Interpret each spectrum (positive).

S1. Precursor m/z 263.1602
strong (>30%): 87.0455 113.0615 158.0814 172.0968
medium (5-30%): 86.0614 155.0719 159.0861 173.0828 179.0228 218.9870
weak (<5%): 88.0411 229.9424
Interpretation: Tentative composition C11H23N2O5+. Another ion of the same compound would help confirm this. Eluted at 3.1 min.
Peaks:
86.0614 C4H8NO+ (loss of C7H15NO4)
155.0719 C8H11O3+ (loss of C3H12N2O2)
158.0814 C7H12NO3+ (loss of C4H11NO2)
172.0968 C8H14NO3+ (loss of C3H9NO2)

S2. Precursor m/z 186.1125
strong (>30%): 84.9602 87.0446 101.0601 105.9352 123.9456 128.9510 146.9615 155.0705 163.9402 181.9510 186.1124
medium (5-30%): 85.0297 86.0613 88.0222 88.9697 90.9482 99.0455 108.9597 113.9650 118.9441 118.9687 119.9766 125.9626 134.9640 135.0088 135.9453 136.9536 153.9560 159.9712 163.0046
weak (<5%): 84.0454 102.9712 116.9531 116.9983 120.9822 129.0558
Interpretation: Tentative composition C9H16NO3+. Some main peaks are unassigned, so the spectrum may be mixed. Eluted at 3.1 min.

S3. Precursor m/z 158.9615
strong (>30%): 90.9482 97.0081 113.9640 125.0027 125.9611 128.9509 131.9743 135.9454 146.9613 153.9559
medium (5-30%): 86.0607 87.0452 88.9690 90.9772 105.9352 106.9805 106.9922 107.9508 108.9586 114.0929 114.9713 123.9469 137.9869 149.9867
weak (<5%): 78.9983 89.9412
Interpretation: Reads as inorganic or metal-containing ion. Eluted at 3.1 min.

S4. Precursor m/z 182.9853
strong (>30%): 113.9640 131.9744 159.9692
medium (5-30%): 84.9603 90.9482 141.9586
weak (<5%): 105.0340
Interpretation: Reads as inorganic or metal-containing ion. Eluted at 3.1 min.

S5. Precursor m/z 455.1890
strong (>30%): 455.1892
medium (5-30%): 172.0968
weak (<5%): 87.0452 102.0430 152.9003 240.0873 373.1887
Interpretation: Composition C20H32NaO10+; not identified further. Another ion of the same compound would help confirm this. Eluted at 3.1 min.

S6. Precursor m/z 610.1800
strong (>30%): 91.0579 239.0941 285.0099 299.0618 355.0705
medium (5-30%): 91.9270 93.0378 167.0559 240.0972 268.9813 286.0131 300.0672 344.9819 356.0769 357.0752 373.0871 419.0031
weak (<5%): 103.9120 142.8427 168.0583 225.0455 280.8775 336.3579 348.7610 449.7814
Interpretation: Reads as siloxane background ion. Eluted at 3.1 min.

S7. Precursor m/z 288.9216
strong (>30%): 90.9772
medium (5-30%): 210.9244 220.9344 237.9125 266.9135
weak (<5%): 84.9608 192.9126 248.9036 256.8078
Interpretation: Reads as inorganic or metal-containing ion. Eluted at 3.1 min.

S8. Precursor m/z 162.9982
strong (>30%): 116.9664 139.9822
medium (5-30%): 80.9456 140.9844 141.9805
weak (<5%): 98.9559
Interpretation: Reads as inorganic or metal-containing ion. Eluted at 3.1 min.

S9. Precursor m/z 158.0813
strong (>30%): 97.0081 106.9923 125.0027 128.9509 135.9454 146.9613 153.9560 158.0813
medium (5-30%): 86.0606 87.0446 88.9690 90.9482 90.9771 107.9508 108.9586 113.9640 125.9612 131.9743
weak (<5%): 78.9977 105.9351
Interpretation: Composition C7H12NO3+; not identified further. Another ion of the same compound would help confirm this. Some main peaks are unassigned, so the spectrum may be mixed. Eluted at 3.1 min.

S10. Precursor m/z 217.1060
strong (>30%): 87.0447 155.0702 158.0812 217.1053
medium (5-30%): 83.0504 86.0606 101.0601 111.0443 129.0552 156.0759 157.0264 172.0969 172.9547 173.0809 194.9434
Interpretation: Fragments with one fitting formula: 129.0552 C6H9O3+, 101.0601 C5H9O2+, 87.0447 C4H7O2+, 86.0606 C4H8NO+. Eluted at 3.1 min.

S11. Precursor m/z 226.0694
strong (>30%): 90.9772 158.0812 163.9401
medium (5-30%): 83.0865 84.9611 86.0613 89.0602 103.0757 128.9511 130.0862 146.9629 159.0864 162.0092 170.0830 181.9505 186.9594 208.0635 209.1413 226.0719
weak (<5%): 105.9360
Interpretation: Tentative composition C10H12NO5+. Some main peaks are unassigned, so the spectrum may be mixed. Eluted at 3.1 min.

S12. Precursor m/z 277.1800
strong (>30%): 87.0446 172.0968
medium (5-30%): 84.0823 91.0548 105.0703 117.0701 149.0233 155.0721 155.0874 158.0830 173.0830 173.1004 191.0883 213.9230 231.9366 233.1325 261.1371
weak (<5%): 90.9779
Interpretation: Tentative composition C17H25O3+. May be an in-source fragment. Some main peaks are unassigned, so the spectrum may be mixed. Eluted at 3.1 min.

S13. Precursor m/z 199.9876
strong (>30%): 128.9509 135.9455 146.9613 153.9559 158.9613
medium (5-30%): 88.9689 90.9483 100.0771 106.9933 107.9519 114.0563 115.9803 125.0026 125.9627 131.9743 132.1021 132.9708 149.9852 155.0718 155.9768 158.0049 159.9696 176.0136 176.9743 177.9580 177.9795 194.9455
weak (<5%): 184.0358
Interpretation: Reads as inorganic or metal-containing ion. Eluted at 3.1 min.

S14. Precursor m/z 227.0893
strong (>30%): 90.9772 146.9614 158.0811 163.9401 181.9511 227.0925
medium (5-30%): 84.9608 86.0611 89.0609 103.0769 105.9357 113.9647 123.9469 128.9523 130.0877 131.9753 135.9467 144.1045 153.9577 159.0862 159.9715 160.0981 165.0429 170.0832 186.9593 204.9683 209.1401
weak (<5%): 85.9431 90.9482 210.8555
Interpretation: Fragments with one fitting formula: 160.0981 C7H14NO3+, 89.0609 C4H9O2+. Eluted at 3.1 min.

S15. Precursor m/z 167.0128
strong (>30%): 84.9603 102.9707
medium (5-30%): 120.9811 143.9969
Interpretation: Reads as inorganic or metal-containing ion. Eluted at 3.1 min.

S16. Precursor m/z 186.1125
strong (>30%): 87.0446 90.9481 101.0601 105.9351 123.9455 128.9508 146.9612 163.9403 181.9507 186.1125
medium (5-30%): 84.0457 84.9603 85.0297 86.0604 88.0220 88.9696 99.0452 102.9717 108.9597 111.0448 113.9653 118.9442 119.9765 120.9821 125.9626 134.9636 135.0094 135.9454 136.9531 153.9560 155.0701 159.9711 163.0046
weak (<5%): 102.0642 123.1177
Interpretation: Tentative composition C9H16NO3+. Some main peaks are unassigned, so the spectrum may be mixed. Eluted at 3.1 min.

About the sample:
MS platform: Q-Exactive
Run type: blank
Method: Q-Exactive LC-MS/MS
Data set: 3D-Maize I
